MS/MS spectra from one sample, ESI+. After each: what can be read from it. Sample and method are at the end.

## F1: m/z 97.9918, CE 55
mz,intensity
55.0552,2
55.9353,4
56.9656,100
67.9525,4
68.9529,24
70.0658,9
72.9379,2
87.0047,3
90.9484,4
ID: Reads as inorganic or metal-containing ion. Confidence 0.80. The spectrum may be mixed. Retention 4.5 min.

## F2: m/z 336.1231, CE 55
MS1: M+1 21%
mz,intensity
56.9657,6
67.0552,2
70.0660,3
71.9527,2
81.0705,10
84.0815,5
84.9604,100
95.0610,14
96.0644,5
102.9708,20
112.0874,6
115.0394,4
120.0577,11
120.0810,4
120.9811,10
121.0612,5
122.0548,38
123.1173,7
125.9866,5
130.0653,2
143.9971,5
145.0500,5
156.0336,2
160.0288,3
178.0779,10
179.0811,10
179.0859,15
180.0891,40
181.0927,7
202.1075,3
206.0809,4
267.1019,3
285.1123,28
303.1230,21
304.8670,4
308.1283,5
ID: Small ions: 123.1173 C9H15+, 112.0874 C5H10N3+, 95.0610 C5H7N2+, 81.0705 C6H9+. Retention 4.5 min.

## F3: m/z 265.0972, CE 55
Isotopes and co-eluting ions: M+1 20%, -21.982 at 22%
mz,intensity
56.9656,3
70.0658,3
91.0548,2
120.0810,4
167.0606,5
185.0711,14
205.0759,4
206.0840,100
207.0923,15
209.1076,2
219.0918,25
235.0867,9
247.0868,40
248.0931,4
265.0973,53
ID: [M+H]+ of C16H12N2O2, probably Perlolyrine, OCc1ccc(-c2nccc3c2[nH]c2ccccc23)o1. Confidence 0.73. Retention 4.5 min.
Assigned peaks: 167.0606: C11H7N2+ (loss of C5H6O2); 185.0711: C11H9N2O+ (loss of C5H4O); 206.0840: C14H10N2+•; 207.0923: C14H11N2+ (loss of C2H2O2); 219.0918: C15H11N2+ (loss of CH2O2); 235.0867: C15H11N2O+ (loss of CH2O); 247.0868: C16H11N2O+ (loss of H2O); 265.0973: C16H13N2O2+ precursor
Ranked candidates for C16H12N2O2 [M+H]+: 73% Perlolyrine, OCc1ccc(-c2nccc3c2[nH]c2ccccc23)o1; 27% none of these

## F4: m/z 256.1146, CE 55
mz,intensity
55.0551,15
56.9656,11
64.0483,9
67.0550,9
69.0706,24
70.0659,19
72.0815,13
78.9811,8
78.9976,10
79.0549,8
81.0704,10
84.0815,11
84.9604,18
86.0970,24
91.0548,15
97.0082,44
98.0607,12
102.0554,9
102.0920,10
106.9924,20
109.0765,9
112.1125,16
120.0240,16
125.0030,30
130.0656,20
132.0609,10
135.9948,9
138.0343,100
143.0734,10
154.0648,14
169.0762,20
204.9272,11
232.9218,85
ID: Small ions: 130.0656 C9H8N+, 112.1125 C7H14N+, 102.0920 C5H12NO+, 102.0554 C4H8NO2+, 98.0607 C5H8NO+, 91.0548 C7H7+, 86.0970 C5H12N+, 84.0815 C5H10N+, 81.0704 C6H9+, 79.0549 C6H7+, 72.0815 C4H10N+, 70.0659 C4H8N+, 69.0706 C5H9+, 67.0550 C5H7+. Often a marker: 130.0656 (indole methylene), 91.0548 (benzyl or tropylium), 86.0970 (leucine or isoleucine immonium); isomers are possible. Retention 4.4 min.

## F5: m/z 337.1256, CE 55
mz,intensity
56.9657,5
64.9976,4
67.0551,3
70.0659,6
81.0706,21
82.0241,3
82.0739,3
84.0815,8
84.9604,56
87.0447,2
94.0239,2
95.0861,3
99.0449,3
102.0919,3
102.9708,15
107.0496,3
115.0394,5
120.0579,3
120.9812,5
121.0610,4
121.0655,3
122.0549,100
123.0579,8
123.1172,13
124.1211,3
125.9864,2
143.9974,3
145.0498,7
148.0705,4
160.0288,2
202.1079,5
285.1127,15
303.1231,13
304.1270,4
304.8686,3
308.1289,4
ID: Small ions: 123.1172 C9H15+, 115.0394 C5H7O3+, 84.0815 C5H10N+, 81.0706 C6H9+, 70.0659 C4H8N+. The spectrum may be mixed. Retention 4.4 min.

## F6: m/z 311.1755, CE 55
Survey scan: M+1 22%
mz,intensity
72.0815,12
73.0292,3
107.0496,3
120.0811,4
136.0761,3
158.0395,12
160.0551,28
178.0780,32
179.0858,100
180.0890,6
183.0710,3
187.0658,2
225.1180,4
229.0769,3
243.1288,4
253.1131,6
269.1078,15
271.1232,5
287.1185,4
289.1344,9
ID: [M+H]+ of C19H22N2O2; best candidate, uncertain: NCCCCNC(=O)OCC1c2ccccc2-c2ccccc21. Class: Fluorenes. Confidence 0.65. Retention 4.6 min.
Assigned peaks: 72.0815: C4H10N+; 178.0780: C14H10+•; 179.0858: C14H11+
Ranked candidates for C19H22N2O2 [M+H]+: 65% NCCCCNC(=O)OCC1c2ccccc2-c2ccccc21; 35% none of these

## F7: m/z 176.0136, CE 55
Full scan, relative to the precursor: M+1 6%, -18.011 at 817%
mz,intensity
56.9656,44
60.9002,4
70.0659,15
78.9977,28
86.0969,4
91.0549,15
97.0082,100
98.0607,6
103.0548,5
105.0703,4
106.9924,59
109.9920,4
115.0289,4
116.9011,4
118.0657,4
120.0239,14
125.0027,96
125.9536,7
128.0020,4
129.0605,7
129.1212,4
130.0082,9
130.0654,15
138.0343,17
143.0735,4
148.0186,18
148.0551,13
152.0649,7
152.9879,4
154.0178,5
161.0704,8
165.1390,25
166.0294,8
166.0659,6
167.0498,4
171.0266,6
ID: Losses from the precursor: CO to 148.0186. Retention 4.6 min.

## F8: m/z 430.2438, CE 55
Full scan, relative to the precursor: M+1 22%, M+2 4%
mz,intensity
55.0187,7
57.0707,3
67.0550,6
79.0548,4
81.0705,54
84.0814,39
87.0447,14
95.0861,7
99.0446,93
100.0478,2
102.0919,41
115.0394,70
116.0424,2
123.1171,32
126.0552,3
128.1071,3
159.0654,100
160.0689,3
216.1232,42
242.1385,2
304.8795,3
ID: [M+H]+ of C21H35NO8; a weak lead is COC(=O)CCC(=O)OCCN1C(C)(C)CC(OC(=O)CCC(=O)OC)CC1(C)C or something close to it. Confidence 0.52. Retention 4.5 min.
Assigned peaks: 55.0187: C3H3O+; 67.0550: C5H7+; 81.0705: C6H9+; 84.0814: C5H10N+; 87.0447: C4H7O2+; 95.0861: C7H11+; 99.0446: C5H7O2+; 102.0919: C5H12NO+; 115.0394: C5H7O3+; 123.1171: C9H15+; 159.0654: C7H11O4+; 216.1232: C10H18NO4+
Ranked candidates for C21H35NO8 [M+H]+: 47% COC(=O)CCC(=O)OCCN1C(C)(C)CC(OC(=O)CCC(=O)OC)CC1(C)C; 53% none of these

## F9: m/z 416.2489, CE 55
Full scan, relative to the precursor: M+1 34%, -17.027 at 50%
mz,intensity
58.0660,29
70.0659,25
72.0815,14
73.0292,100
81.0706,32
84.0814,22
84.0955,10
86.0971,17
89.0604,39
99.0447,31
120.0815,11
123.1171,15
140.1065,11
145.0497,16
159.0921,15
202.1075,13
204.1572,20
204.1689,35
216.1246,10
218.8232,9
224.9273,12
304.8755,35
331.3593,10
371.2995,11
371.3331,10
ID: Small ions: 159.0921 C10H11N2+, 123.1171 C9H15+, 120.0815 C8H10N+, 99.0447 C5H7O2+, 89.0604 C4H9O2+, 86.0971 C5H12N+, 84.0814 C5H10N+, 81.0706 C6H9+, 73.0292 C3H5O2+, 72.0815 C4H10N+, 70.0659 C4H8N+. Often a marker: 89.0604 (polyethylene glycol unit), 86.0971 (leucine or isoleucine immonium), 84.0814 (lysine or pipecolate immonium); isomers are possible. Retention 4.5 min.

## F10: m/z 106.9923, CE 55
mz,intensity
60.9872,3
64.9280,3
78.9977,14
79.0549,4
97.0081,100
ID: Reads as aluminium adduct ion (AlCH4O4+). Confidence 0.80. Retention 4.5 min.

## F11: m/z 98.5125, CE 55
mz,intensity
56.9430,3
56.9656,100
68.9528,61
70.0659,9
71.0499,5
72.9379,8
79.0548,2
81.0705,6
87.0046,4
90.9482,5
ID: No annotation. The spectrum may be mixed. Retention 4.5 min.

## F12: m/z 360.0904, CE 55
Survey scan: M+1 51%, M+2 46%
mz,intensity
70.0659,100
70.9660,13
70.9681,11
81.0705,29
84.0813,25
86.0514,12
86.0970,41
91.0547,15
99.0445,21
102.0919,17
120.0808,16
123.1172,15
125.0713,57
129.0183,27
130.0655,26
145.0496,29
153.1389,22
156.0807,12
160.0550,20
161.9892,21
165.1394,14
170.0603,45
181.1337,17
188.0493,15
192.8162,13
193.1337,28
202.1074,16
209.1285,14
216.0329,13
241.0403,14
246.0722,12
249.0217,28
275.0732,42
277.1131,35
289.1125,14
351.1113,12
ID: Small ions: 153.1389 C9H17N2+, 130.0655 C9H8N+, 125.0713 C6H9N2O+, 123.1172 C9H15+, 102.0919 C5H12NO+, 99.0445 C5H7O2+, 91.0547 C7H7+, 86.0970 C5H12N+, 84.0813 C5H10N+, 81.0705 C6H9+, 70.0659 C4H8N+. Often a marker: 130.0655 (indole methylene), 86.0970 (leucine or isoleucine immonium), 84.0813 (lysine or pipecolate immonium); isomers are possible. Retention 4.6 min.

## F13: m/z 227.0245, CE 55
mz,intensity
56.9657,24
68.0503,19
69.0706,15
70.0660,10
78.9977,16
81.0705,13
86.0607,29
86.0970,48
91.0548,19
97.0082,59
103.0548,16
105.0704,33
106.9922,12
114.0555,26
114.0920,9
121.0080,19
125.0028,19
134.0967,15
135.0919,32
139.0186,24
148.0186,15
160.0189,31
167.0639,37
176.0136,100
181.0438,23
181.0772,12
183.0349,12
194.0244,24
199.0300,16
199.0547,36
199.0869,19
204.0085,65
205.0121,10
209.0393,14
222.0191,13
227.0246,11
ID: Small ions: 69.0706 C5H9+, 68.0503 C4H6N+. The spectrum may be mixed. Retention 4.6 min.

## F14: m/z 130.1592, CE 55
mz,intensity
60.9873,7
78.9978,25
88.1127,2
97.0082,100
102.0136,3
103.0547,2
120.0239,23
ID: Tentative composition C8H20N+. Much of the strong signal is not assigned to this ion. The spectrum may be mixed. Retention 4.5 min.

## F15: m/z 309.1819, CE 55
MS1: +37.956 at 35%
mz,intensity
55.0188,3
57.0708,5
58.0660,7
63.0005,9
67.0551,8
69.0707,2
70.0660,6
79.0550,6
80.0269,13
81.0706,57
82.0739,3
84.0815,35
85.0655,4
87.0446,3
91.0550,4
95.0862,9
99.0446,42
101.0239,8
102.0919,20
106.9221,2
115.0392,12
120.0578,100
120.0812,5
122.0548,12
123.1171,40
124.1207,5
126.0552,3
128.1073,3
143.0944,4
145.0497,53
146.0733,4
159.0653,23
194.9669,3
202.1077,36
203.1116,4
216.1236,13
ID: Small ions: 123.1171 C9H15+, 115.0392 C5H7O3+, 102.0919 C5H12NO+, 101.0239 C4H5O3+, 99.0446 C5H7O2+, 95.0862 C7H11+, 84.0815 C5H10N+, 81.0706 C6H9+, 79.0550 C6H7+. Often a marker: 84.0815 (lysine or pipecolate immonium); isomers are possible. Ranked ion formulas (unconfirmed): C16H25N2O4+ (score 0.11, explains 75%). Retention 4.4 min.

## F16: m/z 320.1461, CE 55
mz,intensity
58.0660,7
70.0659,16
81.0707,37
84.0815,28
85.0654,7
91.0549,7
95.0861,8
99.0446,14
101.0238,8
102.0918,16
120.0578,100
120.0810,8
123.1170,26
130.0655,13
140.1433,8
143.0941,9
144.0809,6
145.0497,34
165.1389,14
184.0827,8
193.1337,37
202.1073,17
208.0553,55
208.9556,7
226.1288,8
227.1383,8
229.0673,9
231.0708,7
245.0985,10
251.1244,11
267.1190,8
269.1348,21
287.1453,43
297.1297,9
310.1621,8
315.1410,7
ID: Small ions: 130.0655 C9H8N+, 123.1170 C9H15+, 120.0810 C8H10N+, 102.0918 C5H12NO+, 101.0238 C4H5O3+, 99.0446 C5H7O2+, 95.0861 C7H11+, 91.0549 C7H7+, 85.0654 C5H9O+, 84.0815 C5H10N+, 81.0707 C6H9+, 70.0659 C4H8N+. Often a marker: 84.0815 (lysine or pipecolate immonium), 70.0659 (proline immonium); isomers are possible. Retention 4.5 min.

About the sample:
Species: Bacteroides thetaiotaomicron
Mass spectrometer: Thermo Q-Exactive HF
Sample: treatment: 13C-labelled inulin tracer; time: 24 h; material: microbial cells; method: Fmoc-derivatization-LC-HRMS; strain: ATCC 29148; sample source: Bacteroides thetaiotaomicron cells
Study: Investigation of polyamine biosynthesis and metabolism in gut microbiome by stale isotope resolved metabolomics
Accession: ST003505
